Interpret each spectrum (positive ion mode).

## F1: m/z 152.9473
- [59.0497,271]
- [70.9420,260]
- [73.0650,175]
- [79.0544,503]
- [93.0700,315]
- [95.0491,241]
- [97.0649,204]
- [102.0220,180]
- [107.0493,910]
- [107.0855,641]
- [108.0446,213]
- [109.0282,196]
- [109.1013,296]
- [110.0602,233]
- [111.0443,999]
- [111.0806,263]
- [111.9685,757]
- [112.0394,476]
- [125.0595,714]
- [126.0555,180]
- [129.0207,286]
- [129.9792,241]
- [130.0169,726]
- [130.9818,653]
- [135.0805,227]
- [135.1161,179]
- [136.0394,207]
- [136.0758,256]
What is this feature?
No annotation. RT 1.3 min.

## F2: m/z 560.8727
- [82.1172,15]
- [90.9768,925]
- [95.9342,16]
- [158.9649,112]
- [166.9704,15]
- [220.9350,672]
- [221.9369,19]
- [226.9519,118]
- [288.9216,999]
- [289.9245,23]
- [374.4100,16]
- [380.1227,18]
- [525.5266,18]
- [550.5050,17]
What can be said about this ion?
Reads as inorganic or metal-containing ion. RT 0.3 min.

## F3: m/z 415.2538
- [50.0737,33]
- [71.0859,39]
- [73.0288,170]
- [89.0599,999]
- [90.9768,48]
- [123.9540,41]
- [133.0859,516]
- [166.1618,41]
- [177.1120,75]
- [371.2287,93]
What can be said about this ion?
[M+H]+ of C18H38O10, probably Nonaethylene glycol, OCCOCCOCCOCCOCCOCCOCCOCCOCCO. RT 1.3 min.
Peak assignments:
m/z 371.2287 C16H35O9+
m/z 177.1120 C8H17O4+
m/z 133.0859 C6H13O3+
m/z 89.0599 C4H9O2+
m/z 73.0288 C3H5O2+
Ranked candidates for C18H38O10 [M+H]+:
0.89 Nonaethylene glycol, OCCOCCOCCOCCOCCOCCOCCOCCOCCO
0.11 none of these

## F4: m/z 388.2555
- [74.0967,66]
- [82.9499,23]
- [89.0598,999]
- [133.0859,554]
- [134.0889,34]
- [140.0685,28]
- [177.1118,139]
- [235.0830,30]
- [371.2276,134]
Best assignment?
[M+NH4]+ of C16H34O9, probably Octaethylene glycol, OCCOCCOCCOCCOCCOCCOCCOCCO. RT 2.4 min.
Peak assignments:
m/z 371.2276 C16H35O9+
m/z 177.1118 C8H17O4+
m/z 133.0859 C6H13O3+
m/z 89.0598 C4H9O2+
Ranked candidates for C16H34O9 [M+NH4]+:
0.90 Octaethylene glycol, OCCOCCOCCOCCOCCOCCOCCOCCO
0.10 none of these

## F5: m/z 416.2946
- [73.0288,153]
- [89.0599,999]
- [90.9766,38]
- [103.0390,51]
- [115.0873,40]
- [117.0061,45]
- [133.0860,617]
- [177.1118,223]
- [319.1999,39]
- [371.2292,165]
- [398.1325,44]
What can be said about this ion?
Small ions: 103.0390 C4H7O3+, 89.0599 C4H9O2+, 73.0288 C3H5O2+. Possible markers: 89.0599 (polyethylene glycol unit). RT 2.0 min.

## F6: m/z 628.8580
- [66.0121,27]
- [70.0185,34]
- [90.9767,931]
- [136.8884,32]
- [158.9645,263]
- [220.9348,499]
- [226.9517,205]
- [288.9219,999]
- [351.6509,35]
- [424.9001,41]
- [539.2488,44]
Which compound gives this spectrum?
Reads as inorganic or metal-containing ion. RT 0.3 min.

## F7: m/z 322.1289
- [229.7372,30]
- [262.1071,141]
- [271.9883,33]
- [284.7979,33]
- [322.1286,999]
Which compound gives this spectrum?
Ion formula probably C16H20NO6+. RT 0.4 min.
Peak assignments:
m/z 322.1286 C16H20NO6+ precursor
m/z 262.1071 C14H16NO4+

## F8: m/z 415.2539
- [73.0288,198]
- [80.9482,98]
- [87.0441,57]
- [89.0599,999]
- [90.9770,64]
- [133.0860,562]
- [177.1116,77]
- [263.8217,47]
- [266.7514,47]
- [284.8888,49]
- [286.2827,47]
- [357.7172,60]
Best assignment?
[M+H]+ of C18H38O10, probably Nonaethylene glycol, OCCOCCOCCOCCOCCOCCOCCOCCOCCO. RT 2.6 min.
Peak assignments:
m/z 177.1116 C8H17O4+
m/z 133.0860 C6H13O3+
m/z 89.0599 C4H9O2+
m/z 87.0441 C4H7O2+
m/z 73.0288 C3H5O2+
Ranked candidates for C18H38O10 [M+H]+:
0.89 Nonaethylene glycol, OCCOCCOCCOCCOCCOCCOCCOCCOCCO
0.11 none of these

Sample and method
MS platform: Q Exactive
Sample metadata: run type: blank; method: C18 UHPLC, Q Exactive, positive mode
Data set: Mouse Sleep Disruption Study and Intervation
